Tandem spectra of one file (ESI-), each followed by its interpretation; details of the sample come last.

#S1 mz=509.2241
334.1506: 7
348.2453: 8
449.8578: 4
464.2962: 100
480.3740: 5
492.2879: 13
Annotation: Ion formula C22H37O13-; adduct and structure open. Another ion of the same compound would help confirm this. Much of the strong signal is not assigned to this ion. Retention 2427 s. Collision energy 35.

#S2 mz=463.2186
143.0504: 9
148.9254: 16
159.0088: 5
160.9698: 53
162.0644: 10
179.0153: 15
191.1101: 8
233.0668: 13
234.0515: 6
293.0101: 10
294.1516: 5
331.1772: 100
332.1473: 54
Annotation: Likely formula C21H36O11 ([M-H]-, ion C21H35O11-). This scan alone may not settle the call. (p = 0.92). Retention 2428 s. Collision energy 35.
Possible structures for C21H36O11 [M-H]- (probability): C=CC(C)(CCC=C(C)CO)OC1OC(COC2OCC(O)C(O)C2O)C(O)C(O)C1O: 0.05; CC1(C)C2CC(OC3OC(COC4OCC(O)(CO)C4O)C(O)C(O)C3O)C1(C)CC2O: 0.05; none of these: 0.90
Annotated peaks: 143.0504 C10H7O-; 233.0668 C9H13O7-; 331.1772 C16H27O7-; 332.1473 C15H24O8-•

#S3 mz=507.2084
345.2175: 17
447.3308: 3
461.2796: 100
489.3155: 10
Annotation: Best ion formula, uncertain: C22H35O13-. This scan alone may not settle the call. Much of the strong signal is not assigned to this ion. Retention 2430 s. Collision energy 35.

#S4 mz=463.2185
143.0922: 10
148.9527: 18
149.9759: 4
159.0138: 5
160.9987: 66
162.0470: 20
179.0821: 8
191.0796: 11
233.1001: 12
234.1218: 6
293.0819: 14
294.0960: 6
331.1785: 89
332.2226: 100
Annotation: Ion formula C21H35O11-; adduct and structure open. This scan alone may not settle the call. Retention 2430 s. Collision energy 35.

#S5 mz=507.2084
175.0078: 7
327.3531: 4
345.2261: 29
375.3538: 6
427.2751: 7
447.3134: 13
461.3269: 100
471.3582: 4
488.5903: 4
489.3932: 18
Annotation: Best ion formula, uncertain: C22H35O13-. This scan alone may not settle the call. Much of the strong signal is not assigned to this ion. Retention 2432 s. Collision energy 35.

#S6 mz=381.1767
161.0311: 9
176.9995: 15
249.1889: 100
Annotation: Best ion formula, uncertain: C16H29O10-. Another ion of the same compound would help confirm this. Much of the strong signal is not assigned to this ion. Retention 2432 s. Collision energy 35.

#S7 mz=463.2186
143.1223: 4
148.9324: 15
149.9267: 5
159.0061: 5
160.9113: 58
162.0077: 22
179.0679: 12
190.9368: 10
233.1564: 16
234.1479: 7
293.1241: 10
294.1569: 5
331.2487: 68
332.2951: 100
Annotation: Ion formula C21H35O11-; adduct and structure open. This scan alone may not settle the call. Much of the strong signal is not assigned to this ion. Retention 2432 s. Collision energy 35.

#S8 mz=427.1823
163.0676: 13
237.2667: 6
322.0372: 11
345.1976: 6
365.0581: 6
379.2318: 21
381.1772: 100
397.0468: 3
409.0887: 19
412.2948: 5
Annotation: Best ion formula, uncertain: C17H31O12-. (p = 0.65). Retention 2433 s. Collision energy 35.
Annotated peaks: 381.1772 C16H29O10-

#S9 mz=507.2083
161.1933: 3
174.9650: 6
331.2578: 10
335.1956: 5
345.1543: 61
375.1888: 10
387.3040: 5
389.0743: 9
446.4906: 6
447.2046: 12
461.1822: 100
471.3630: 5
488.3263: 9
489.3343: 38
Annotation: Best ion formula, uncertain: C22H35O13-. Much of the strong signal is not assigned to this ion. Retention 2434 s. Collision energy 35.

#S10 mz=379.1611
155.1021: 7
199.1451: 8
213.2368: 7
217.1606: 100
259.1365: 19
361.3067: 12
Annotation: Likely formula C16H28O10 ([M-H]-, ion C16H27O10-). This scan alone may not settle the call. (p = 0.92). Retention 2436 s. Collision energy 35.

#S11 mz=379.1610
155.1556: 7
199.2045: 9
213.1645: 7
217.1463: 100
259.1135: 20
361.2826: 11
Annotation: Ion formula C16H27O10-; adduct and structure open. This scan alone may not settle the call. Retention 2438 s. Collision energy 35.

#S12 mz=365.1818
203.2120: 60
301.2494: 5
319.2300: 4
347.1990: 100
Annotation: Ion formula C16H29O9-; adduct and structure open. This scan alone may not settle the call. Much of the strong signal is not assigned to this ion. Retention 2440 s. Collision energy 35.

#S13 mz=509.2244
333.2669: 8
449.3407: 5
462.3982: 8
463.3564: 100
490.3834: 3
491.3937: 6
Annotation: Best ion formula, uncertain: C22H37O13-. Another ion of the same compound would help confirm this. Much of the strong signal is not assigned to this ion. Retention 2442 s. Collision energy 35.

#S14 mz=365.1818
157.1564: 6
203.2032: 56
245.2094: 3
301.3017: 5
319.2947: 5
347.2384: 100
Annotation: Ion formula C16H29O9-; adduct and structure open. This scan alone may not settle the call. Much of the strong signal is not assigned to this ion. Retention 2442 s. Collision energy 35.

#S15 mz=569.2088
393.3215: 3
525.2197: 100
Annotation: Best ion formula, uncertain: C23H37O16-. (p = 0.56). Retention 2443 s. Collision energy 35.
Annotated peaks: 525.2197 C22H37O14-

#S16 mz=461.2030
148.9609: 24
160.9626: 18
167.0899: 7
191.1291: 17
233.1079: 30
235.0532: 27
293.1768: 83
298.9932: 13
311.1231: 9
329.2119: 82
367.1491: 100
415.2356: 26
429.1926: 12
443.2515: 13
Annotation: Best ion formula, uncertain: C21H33O11-. This scan alone may not settle the call. Much of the strong signal is not assigned to this ion. Retention 2443 s. Collision energy 35.

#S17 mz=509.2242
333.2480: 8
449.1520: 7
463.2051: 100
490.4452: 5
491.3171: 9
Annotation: Best ion formula, uncertain: C22H37O13-. Another ion of the same compound would help confirm this. Much of the strong signal is not assigned to this ion. Retention 2444 s. Collision energy 35.

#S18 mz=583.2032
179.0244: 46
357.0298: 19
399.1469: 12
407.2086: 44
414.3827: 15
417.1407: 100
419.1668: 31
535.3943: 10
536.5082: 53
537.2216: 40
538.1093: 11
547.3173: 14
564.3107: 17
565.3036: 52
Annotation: Best ion formula, uncertain: C27H35O14-. Much of the strong signal is not assigned to this ion. Retention 2445 s. Collision energy 35.

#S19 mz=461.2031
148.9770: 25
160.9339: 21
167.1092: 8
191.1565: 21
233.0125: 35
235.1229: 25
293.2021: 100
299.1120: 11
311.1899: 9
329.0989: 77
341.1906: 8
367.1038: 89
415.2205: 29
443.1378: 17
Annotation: Best ion formula, uncertain: C21H33O11-. This scan alone may not settle the call. Much of the strong signal is not assigned to this ion. Retention 2445 s. Collision energy 35.

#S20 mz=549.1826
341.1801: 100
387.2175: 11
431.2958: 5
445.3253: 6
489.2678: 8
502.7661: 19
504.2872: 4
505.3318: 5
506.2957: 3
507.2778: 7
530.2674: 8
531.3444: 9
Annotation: Best ion formula, uncertain: C23H33O15-. This scan alone may not settle the call. Retention 2449 s. Collision energy 35.

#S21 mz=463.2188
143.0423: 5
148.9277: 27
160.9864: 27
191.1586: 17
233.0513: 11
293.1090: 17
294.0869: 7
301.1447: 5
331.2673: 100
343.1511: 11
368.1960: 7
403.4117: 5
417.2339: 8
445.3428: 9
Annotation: Ion formula C21H35O11-; adduct and structure open. This scan alone may not settle the call. Much of the strong signal is not assigned to this ion. Retention 2449 s. Collision energy 35.

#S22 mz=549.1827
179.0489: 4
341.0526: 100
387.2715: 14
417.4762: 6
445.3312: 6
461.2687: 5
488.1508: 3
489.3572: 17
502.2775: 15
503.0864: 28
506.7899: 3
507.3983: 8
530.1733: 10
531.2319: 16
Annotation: Best ion formula, uncertain: C23H33O15-. (p = 0.54). Retention 2451 s. Collision energy 35.
Annotated peaks: 341.0526 C14H13O10-

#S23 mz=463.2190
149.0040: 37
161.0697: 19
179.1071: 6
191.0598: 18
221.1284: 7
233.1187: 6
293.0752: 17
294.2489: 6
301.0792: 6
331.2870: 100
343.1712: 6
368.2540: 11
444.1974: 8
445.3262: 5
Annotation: Ion formula C21H35O11-; adduct and structure open. This scan alone may not settle the call. Much of the strong signal is not assigned to this ion. Retention 2451 s. Collision energy 35.

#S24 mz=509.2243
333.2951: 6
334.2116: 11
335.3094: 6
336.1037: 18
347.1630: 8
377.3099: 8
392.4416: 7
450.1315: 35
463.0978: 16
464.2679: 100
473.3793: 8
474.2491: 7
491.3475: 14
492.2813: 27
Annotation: Best ion formula, uncertain: C22H37O13-. Another ion of the same compound would help confirm this. Much of the strong signal is not assigned to this ion. Retention 2454 s. Collision energy 35.

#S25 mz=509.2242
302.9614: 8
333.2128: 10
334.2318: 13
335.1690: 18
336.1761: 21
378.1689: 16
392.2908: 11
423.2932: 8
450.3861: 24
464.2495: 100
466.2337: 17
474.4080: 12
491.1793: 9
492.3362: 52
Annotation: Best ion formula, uncertain: C22H37O13-. Another ion of the same compound would help confirm this. Much of the strong signal is not assigned to this ion. Retention 2456 s. Collision energy 35.

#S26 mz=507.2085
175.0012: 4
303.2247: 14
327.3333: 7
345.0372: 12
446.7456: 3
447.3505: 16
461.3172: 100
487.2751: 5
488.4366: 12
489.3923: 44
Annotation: Ion formula C22H35O13-; adduct and structure open. This scan alone may not settle the call. Much of the strong signal is not assigned to this ion. Retention 2458 s. Collision energy 35.

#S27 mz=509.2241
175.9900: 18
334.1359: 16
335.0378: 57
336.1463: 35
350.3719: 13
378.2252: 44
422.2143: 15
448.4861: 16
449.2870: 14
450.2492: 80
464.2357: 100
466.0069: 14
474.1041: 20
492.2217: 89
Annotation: Ion formula C22H37O13-; adduct and structure open. This scan alone may not settle the call. Much of the strong signal is not assigned to this ion. Retention 2459 s. Collision energy 35.

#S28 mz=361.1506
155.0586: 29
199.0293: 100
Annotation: Ion formula C16H25O9-; adduct and structure open. This scan alone may not settle the call. Much of the strong signal is not assigned to this ion. Retention 2460 s. Collision energy 35.

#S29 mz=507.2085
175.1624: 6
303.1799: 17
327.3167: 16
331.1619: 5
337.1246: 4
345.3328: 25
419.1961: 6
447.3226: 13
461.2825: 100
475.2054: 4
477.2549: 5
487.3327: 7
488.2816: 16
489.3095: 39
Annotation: Ion formula C22H35O13-; adduct and structure open. This scan alone may not settle the call. Much of the strong signal is not assigned to this ion. Retention 2461 s. Collision energy 35.

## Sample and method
Listed for the study as a whole: Petroselinum crispum, blank sample
MS platform: LTQ-FT (Thermo Fisher Scientific)
Sample metadata: cultivar: Paramount; organism: Petroselinum crispum; tissue: shoot; treatment: greenhouse grown, 34S labeled
Project: LC-MS analysis of parsley
